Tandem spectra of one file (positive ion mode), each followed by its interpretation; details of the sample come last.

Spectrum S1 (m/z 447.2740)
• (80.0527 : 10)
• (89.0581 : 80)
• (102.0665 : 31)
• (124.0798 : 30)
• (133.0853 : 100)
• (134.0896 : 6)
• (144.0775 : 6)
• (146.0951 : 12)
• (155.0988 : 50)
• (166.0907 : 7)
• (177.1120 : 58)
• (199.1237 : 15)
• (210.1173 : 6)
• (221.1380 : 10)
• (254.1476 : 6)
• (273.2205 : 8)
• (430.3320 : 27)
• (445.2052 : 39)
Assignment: Tentative composition C26H39O6+. A better scan would help confirm this. Much of the strong signal is not assigned to this ion. It comes off at 3.7 min.

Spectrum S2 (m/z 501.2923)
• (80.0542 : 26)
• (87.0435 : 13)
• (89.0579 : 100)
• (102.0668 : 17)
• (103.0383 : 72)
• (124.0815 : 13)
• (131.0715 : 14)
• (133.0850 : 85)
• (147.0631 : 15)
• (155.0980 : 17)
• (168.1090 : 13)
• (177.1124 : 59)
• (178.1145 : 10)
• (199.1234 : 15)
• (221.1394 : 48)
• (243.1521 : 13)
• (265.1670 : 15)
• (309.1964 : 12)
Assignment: Tentative composition C22H45O12+. A better scan would help confirm this. It comes off at 3.5 min.

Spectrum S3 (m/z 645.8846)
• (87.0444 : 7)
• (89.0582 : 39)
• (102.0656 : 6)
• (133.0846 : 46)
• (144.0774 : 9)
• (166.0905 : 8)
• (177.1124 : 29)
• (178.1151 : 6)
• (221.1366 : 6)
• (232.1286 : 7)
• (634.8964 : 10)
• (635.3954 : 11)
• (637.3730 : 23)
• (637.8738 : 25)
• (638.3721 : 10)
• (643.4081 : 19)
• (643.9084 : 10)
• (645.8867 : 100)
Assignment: Low-mass fragments fit 102.0656 C3H8N3O+, 87.0444 C4H7O2+. It comes off at 3.6 min.

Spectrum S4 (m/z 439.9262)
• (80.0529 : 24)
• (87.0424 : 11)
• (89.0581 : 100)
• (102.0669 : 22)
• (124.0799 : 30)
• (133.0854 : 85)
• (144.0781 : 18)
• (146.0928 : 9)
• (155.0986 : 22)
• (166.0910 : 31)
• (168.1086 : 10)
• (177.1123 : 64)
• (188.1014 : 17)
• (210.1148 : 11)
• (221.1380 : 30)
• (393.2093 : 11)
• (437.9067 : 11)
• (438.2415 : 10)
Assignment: Low-mass fragments fit 133.0854 C6H13O3+. It comes off at 3.7 min.

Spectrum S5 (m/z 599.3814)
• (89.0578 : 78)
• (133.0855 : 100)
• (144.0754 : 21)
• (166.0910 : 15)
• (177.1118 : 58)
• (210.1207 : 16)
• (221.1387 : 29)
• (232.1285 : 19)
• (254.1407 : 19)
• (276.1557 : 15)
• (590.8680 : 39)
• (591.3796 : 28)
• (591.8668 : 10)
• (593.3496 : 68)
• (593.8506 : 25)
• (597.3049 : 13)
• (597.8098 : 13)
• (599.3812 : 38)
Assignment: Low-mass fragments fit 144.0754 C5H10N3O2+, 133.0855 C6H13O3+. It comes off at 3.6 min.

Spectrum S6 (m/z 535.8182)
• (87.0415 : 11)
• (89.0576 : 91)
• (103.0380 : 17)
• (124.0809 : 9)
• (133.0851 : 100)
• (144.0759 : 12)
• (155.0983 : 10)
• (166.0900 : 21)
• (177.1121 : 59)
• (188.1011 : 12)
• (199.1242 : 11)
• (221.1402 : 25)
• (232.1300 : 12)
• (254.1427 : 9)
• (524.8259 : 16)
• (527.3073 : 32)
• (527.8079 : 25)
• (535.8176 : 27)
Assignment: Low-mass fragments fit 144.0759 C5H10N3O2+, 103.0380 C4H7O3+. It comes off at 3.5 min.

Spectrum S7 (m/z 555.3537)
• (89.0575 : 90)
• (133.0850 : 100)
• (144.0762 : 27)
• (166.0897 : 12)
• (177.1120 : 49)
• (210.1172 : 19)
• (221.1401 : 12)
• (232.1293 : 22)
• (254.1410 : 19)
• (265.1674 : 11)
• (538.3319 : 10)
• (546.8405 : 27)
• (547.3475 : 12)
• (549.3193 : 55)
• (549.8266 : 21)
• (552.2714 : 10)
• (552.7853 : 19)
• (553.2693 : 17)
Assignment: Tentative composition C30H51O9+. A better scan would help confirm this. Much of the strong signal is not assigned to this ion. It comes off at 3.5 min.

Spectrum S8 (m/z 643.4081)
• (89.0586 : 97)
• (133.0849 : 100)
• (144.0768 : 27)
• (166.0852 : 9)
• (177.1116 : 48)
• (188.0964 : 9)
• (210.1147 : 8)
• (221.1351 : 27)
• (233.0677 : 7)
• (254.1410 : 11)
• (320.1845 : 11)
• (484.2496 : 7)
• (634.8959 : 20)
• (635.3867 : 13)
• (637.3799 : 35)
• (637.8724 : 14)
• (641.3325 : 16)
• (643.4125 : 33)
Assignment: Low-mass fragments fit 89.0586 C4H9O2+. It comes off at 3.7 min.

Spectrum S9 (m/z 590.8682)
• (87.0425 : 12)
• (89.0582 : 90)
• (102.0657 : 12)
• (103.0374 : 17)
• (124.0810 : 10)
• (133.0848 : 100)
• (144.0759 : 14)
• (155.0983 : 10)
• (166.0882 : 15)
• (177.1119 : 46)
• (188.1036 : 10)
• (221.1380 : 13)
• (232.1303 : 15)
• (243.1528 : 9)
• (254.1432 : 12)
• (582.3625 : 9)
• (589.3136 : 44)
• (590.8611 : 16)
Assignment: Low-mass fragments fit 144.0759 C5H10N3O2+, 102.0657 C3H8N3O+. It comes off at 3.6 min.

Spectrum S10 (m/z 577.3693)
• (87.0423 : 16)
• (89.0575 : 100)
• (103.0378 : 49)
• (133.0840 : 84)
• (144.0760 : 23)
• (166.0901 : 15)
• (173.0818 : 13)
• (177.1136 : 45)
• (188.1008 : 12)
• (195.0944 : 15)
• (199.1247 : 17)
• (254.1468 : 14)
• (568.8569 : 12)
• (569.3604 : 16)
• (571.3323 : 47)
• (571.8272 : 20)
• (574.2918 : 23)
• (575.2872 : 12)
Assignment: Low-mass fragments fit 144.0760 C5H10N3O2+, 103.0378 C4H7O3+. It comes off at 3.6 min.

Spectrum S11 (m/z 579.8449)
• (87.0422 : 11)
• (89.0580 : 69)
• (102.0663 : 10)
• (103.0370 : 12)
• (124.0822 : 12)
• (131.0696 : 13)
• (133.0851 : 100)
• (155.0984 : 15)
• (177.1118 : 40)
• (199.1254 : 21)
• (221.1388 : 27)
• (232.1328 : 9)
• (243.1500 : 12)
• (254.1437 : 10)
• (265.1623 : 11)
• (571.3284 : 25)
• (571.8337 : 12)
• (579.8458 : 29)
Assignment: Low-mass fragments fit 131.0696 C6H11O3+. It comes off at 3.6 min.

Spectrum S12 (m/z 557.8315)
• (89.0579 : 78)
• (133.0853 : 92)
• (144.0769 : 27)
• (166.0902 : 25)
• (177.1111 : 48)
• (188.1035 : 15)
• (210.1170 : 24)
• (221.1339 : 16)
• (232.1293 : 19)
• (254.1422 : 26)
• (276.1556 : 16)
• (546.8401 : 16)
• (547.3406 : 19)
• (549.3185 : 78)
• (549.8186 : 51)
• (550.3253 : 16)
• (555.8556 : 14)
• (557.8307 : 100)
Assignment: Low-mass fragments fit 133.0853 C6H13O3+. It comes off at 3.5 min.

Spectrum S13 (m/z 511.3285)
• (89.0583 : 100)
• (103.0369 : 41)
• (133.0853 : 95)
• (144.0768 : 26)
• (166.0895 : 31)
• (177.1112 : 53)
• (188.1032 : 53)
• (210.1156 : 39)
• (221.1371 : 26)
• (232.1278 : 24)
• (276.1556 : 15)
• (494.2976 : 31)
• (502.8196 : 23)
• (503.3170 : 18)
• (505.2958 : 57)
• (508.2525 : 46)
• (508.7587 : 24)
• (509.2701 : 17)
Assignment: Tentative composition C28H47O8+. A better scan would help confirm this. It comes off at 3.5 min.

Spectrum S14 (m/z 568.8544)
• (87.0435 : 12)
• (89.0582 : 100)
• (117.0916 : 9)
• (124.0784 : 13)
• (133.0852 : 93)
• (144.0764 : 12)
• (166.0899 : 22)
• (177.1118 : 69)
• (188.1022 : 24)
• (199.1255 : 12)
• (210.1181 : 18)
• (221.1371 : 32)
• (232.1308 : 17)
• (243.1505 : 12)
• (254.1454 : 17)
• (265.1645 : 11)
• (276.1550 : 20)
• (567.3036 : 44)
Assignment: Low-mass fragments fit 133.0852 C6H13O3+, 87.0435 C4H7O2+. It comes off at 3.6 min.

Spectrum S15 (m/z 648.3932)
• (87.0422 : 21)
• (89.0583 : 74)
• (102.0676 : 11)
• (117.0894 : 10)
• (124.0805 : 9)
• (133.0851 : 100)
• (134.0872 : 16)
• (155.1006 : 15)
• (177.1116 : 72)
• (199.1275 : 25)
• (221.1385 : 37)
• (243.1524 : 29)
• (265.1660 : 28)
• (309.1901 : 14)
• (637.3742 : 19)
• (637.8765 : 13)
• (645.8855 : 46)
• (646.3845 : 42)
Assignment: Tentative composition C32H58NO12+. A better scan would help confirm this. Confidence 0.83. It comes off at 3.7 min.
Fragment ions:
- 89.0583: C4H9O2+
- 117.0894: C6H13O2+
- 133.0851: C6H13O3+
- 265.1660: C15H23NO3+•
- 309.1901: C14H29O7+

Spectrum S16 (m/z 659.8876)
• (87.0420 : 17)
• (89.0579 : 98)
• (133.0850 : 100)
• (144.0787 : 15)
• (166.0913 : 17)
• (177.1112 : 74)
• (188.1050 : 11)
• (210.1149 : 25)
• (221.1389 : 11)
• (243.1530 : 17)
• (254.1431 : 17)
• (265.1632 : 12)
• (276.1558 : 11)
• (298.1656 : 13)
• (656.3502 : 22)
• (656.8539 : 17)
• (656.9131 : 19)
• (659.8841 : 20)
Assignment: Not annotated. It comes off at 3.7 min.

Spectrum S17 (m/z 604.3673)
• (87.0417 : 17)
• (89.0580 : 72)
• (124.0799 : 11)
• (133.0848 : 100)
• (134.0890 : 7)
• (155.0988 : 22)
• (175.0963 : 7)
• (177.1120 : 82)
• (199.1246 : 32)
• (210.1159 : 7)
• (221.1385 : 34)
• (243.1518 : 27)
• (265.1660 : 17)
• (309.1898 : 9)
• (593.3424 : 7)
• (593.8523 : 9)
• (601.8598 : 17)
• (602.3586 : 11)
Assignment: Tentative composition C30H54NO11+. A better scan would help confirm this. It comes off at 3.6 min.

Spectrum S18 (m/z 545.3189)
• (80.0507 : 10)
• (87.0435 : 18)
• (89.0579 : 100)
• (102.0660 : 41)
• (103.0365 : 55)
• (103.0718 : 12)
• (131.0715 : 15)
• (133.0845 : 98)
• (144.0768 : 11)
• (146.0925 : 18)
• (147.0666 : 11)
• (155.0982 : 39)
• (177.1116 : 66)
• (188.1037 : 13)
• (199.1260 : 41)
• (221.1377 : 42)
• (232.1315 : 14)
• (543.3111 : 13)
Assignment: Tentative composition C24H49O13+. A better scan would help confirm this. It comes off at 3.5 min.

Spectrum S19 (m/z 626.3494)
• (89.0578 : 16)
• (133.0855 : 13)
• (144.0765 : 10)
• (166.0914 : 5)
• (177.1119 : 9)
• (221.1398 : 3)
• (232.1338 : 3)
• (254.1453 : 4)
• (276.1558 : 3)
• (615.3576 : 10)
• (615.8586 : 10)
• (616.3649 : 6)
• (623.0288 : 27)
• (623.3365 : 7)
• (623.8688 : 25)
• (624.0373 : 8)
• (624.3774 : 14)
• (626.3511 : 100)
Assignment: Tentative composition C30H53NNaO11+. This ion alone may not settle the call. It comes off at 3.6 min.

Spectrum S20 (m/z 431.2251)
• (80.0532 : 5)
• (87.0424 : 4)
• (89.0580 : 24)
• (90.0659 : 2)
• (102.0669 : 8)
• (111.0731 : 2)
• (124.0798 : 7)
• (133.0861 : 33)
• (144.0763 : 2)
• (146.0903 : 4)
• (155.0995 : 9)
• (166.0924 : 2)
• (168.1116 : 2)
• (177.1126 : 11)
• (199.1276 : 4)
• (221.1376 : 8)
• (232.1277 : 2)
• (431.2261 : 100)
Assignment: Low-mass fragments fit 168.1116 C8H14N3O+, 133.0861 C6H13O3+. It comes off at 3.7 min.

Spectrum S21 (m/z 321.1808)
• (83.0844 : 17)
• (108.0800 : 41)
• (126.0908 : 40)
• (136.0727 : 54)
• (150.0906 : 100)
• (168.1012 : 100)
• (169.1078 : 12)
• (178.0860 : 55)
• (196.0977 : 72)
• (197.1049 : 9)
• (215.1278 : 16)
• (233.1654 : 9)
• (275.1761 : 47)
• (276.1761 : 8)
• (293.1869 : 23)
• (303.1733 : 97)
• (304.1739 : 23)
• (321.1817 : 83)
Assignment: Low-mass fragments fit 150.0906 C9H12NO+, 126.0908 C7H12NO+, 108.0800 C7H10N+, 83.0844 C6H11+. It comes off at 3.5 min.

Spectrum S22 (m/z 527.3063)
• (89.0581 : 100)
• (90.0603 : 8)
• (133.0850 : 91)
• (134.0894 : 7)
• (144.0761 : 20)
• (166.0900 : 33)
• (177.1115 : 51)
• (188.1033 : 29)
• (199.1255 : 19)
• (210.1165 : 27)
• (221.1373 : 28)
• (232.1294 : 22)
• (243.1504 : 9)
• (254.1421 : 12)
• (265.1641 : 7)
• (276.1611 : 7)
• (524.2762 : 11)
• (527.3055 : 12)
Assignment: Tentative composition C24H47O12+. A better scan would help confirm this. It comes off at 3.5 min.

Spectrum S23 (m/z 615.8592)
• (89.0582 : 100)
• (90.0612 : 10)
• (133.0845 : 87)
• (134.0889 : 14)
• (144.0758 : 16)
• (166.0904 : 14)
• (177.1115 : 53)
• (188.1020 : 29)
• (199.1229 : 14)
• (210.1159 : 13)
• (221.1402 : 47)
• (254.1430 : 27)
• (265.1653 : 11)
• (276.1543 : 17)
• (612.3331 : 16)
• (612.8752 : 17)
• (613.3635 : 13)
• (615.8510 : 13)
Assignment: Low-mass fragments fit 144.0758 C5H10N3O2+. It comes off at 3.6 min.

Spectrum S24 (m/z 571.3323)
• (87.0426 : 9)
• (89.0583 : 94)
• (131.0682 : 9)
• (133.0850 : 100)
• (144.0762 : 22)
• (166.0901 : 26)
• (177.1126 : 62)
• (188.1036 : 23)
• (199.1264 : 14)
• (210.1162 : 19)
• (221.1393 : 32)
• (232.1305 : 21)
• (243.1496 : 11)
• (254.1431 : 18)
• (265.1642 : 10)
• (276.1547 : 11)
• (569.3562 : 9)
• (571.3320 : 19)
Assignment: Tentative composition C26H51O13+. This ion alone may not settle the call. Confidence 0.72. It comes off at 3.6 min.
Fragment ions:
- 89.0583: C4H9O2+
- 133.0850: C6H13O3+
- 265.1642: C12H25O6+
- 571.3320: C26H51O13+ precursor

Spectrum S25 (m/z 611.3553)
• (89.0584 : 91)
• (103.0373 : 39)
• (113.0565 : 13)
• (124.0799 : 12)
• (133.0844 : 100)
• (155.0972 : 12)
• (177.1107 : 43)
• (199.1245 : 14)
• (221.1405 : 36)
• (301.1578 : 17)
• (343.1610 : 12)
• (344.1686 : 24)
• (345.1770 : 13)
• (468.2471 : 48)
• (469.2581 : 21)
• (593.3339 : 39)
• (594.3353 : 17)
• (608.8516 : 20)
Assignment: Tentative composition C36H51O8+. A better scan would help confirm this. Confidence 0.70. It comes off at 3.6 min.
Fragment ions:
- 301.1578: C22H21O+
- 468.2471: C28H36O6+•
- 469.2581: C28H37O6+

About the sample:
Species: Homo sapiens
Instrument: maXis
Study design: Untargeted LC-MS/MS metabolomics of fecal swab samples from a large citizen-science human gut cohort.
Clinical group: unhealthy (not otherwise specified)
Material: feces
Extract: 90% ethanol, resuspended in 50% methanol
Data set: AmericanGut3K dataset
Tags: Fecal
Repository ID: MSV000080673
